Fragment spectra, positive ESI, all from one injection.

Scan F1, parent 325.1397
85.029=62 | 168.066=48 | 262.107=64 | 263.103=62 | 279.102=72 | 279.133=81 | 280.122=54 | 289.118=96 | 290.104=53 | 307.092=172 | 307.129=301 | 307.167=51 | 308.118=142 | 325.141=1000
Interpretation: Ion C15H21N2O6+, likely [M+H]+ of C15H20N2O6; structure open. Estimated probability 0.74. Elutes at 1.4 min.
Peaks:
325.141 C15H21N2O6+ (precursor)
307.129 C15H19N2O5+ (H2O lost)
289.118 C15H17N2O4+ (2 H2O lost)
279.133 C14H19N2O4+ (CH2O2 lost)
263.103 C13H15N2O4+ (C2H6O2 lost)
262.107 C14H16NO4+ (CH5NO2 lost)
168.066 C8H10NO3+
85.029 C4H5O2+

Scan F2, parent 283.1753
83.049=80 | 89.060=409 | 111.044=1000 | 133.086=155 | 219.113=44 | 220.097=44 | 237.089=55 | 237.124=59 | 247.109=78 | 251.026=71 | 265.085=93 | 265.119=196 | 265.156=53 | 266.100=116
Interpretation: Ranked ion formulas (unconfirmed): C12H27O7+, score 0.39. Low-mass fragments fit 133.086 C6H13O3+, 89.060 C4H9O2+, 83.049 C5H7O+. Often a marker: 133.086 (polyethylene glycol unit), 89.060 (polyethylene glycol unit); isomers are possible. Elutes at 1.1 min.

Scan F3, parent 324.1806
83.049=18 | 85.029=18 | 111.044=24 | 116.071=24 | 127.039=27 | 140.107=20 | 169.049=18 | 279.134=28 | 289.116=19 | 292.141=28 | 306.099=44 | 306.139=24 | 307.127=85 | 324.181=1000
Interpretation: Ion C17H26NO5+, likely [M+H]+ of C17H25NO5; structure open. A better scan would help confirm this. Estimated probability 0.73. Elutes at 1.5 min.
Structure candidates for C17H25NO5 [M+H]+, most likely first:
0.33 Alloxydim, C=CCON=C(CCC)C1=C(O)C(C(=O)OC)C(C)(C)CC1=O
0.67 something else
Peaks:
324.181 C17H26NO5+ (precursor)
169.049 C8H9O4+
140.107 C8H14NO+
127.039 C6H7O3+
116.071 C5H10NO2+
111.044 C6H7O2+
85.029 C4H5O2+
83.049 C5H7O+

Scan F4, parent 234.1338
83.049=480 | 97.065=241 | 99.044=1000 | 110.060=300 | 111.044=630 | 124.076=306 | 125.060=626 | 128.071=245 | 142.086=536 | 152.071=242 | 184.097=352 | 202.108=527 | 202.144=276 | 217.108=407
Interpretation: [M+H]+ of C10H19NO5; a weak lead is N-(4-hydroxy-2,5-dimethoxy-6-methyloxan-3-yl)acetamide, COC1OC(C)C(OC)C(O)C1NC(C)=O or something close to it. Class: Organooxygen compounds. Estimated probability 0.50. Elutes at 1.3 min.
Peaks:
217.108 C10H17O5+ (NH3 lost)
202.108 C9H16NO4+ (CH4O lost)
184.097 C9H14NO3+ (CH6O2 lost)
152.071 C8H10NO2+ (C2H10O3 lost)
142.086 C7H12NO2+ (C3H8O3 lost)
128.071 C6H10NO2+
125.060 C7H9O2+
124.076 C7H10NO+
111.044 C6H7O2+
110.060 C6H8NO+
99.044 C5H7O2+
97.065 C6H9O+
83.049 C5H7O+

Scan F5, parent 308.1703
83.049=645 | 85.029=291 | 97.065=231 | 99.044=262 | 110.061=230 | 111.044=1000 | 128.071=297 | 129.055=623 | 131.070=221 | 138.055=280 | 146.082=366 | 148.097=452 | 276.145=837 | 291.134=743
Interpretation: Precursor loses CH4O to 276.145. Low-mass fragments fit 148.097 C6H14NO3+, 146.082 C6H12NO3+, 131.070 C6H11O3+, 129.055 C6H9O3+, 128.071 C6H10NO2+, 110.061 C6H8NO+, 99.044 C5H7O2+, 97.065 C6H9O+, 85.029 C4H5O2+, 83.049 C5H7O+. Elutes at 1.3 min.

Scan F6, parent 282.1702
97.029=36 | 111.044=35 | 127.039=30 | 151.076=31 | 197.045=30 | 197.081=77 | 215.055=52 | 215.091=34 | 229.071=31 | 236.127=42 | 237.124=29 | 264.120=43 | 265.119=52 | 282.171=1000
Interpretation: Tentative composition C15H24NO4+. Estimated probability 0.69. Elutes at 1.4 min.
Peaks:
282.171 C15H24NO4+ (precursor)
236.127 C13H18NO3+ (C2H6O lost)
197.081 C10H13O4+ (C5H11N lost)
151.076 C9H11O2+
127.039 C6H7O3+
111.044 C6H7O2+
97.029 C5H5O2+

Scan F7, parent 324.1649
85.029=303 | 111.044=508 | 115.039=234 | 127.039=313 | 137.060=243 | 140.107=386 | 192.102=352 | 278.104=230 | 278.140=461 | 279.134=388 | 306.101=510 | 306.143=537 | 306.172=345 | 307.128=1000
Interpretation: Low-mass fragments fit 140.107 C8H14NO+, 137.060 C8H9O2+, 127.039 C6H7O3+, 115.039 C5H7O3+, 111.044 C6H7O2+, 85.029 C4H5O2+. Elutes at 1.5 min.

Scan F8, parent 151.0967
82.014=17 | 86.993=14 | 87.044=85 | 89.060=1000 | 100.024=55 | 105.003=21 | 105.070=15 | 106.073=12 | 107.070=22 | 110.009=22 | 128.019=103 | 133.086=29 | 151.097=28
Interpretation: Likely Triethylene glycol, OCCOCCOCCO (C6H14O4, [M+H]+). Class: Organooxygen compounds. Estimated probability 0.80. Elutes at 1.1 min.
Structure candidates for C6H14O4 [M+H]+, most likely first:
0.80 Triethylene glycol, OCCOCCOCCO
0.20 something else
Peaks:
151.097 C6H15O4+ (precursor)
89.060 C4H9O2+ (piece *CCOCCO)
87.044 C4H7O2+ (C2H8O2 lost)

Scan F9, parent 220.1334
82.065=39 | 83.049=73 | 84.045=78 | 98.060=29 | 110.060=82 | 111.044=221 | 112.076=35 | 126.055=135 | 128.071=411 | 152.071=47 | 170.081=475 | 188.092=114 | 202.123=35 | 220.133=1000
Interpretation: Ion C13H18NO2+, likely [M+H]+ of C13H17NO2; structure open. Estimated probability 0.79. Elutes at 1.4 min.
Peaks:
220.133 C13H18NO2+ (precursor)
202.123 C13H16NO+ (H2O lost)
152.071 C8H10NO2+ (C5H8 lost)
128.071 C6H10NO2+ (C7H8 lost)
126.055 C6H8NO2+ (C7H10 lost)
112.076 C6H10NO+
111.044 C6H7O2+
110.060 C6H8NO+
98.060 C5H8NO+
84.045 C4H6NO+
83.049 C5H7O+
82.065 C5H8N+

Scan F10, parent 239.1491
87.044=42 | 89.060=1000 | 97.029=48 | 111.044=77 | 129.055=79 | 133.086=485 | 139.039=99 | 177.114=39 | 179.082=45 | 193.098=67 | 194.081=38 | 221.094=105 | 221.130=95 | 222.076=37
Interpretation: Ranked ion formulas (unconfirmed): C10H23O6+, score 0.53. If right, neutral C10H22O6, [M+H]+. If C10H23O6+: fragment formulas: 133.086 C6H13O3+, 129.055 C6H9O3+, 111.044 C6H7O2+, 97.029 C5H5O2+, 89.060 C4H9O2+, 87.044 C4H7O2+. Elutes at 1.5 min.

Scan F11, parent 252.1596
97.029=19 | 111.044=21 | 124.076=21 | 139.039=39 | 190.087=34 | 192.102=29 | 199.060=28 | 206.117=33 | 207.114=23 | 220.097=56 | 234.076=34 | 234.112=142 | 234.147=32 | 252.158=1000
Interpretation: Tentative composition C14H22NO3+. A better scan would help confirm this. Elutes at 1.4 min.

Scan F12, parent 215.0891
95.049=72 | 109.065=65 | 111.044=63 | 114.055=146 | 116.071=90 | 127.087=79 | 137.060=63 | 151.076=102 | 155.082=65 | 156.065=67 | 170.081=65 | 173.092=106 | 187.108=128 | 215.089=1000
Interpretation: Low-mass fragments fit 173.092 C7H13N2O3+, 170.081 C8H12NO3+, 155.082 C7H11N2O2+. Elutes at 1.3 min.

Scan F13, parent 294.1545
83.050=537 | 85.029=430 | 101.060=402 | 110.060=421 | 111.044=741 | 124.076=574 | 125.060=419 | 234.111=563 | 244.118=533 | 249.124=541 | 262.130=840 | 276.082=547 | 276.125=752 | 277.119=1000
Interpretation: Ion C12H24NO7+, likely [M+H]+ of C12H23NO7; structure open. A better scan would help confirm this. Estimated probability 0.83. Elutes at 1.4 min.
Peaks:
262.130 C11H20NO6+ (CH4O lost)
244.118 C11H18NO5+ (CH6O2 lost)
125.060 C7H9O2+
124.076 C7H10NO+
111.044 C6H7O2+
110.060 C6H8NO+
101.060 C5H9O2+
85.029 C4H5O2+
83.050 C5H7O+

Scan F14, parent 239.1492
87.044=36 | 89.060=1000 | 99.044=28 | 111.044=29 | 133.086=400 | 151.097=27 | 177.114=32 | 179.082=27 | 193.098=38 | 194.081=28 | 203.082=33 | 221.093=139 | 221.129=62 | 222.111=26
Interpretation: Likely pentaethylene glycol, OCCOCCOCCOCCOCCO (C10H22O6, [M+H]+). Class: Organooxygen compounds. Estimated probability 0.77. Elutes at 1.1 min.
Structure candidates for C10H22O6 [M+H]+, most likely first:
0.77 pentaethylene glycol, OCCOCCOCCOCCOCCO
0.23 something else
Peaks:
133.086 C6H13O3+ (piece *CCOCCOCCO)
89.060 C4H9O2+ (piece *CCOCCO)

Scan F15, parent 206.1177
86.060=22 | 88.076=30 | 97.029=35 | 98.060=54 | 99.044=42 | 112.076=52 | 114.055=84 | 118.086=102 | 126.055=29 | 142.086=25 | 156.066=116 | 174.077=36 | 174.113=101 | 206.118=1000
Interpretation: Tentative composition C12H16NO2+. Estimated probability 0.81. Elutes at 1.0 min.
Peaks:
206.118 C12H16NO2+ (precursor)
142.086 C7H12NO2+ (C5H4 lost)
126.055 C6H8NO2+ (C6H8 lost)
118.086 C5H12NO2+ (C7H4 lost)
114.055 C5H8NO2+ (C7H8 lost)
112.076 C6H10NO+ (C6H6O lost)
99.044 C5H7O2+
98.060 C5H8NO+
97.029 C5H5O2+
88.076 C4H10NO+
86.060 C4H8NO+

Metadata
Source given for the study: Ocean Environmental Samples
Acquired on: Q Exactive
Study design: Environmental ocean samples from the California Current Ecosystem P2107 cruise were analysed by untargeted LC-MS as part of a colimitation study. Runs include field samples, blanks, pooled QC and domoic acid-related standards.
Method: Q Exactive
Project: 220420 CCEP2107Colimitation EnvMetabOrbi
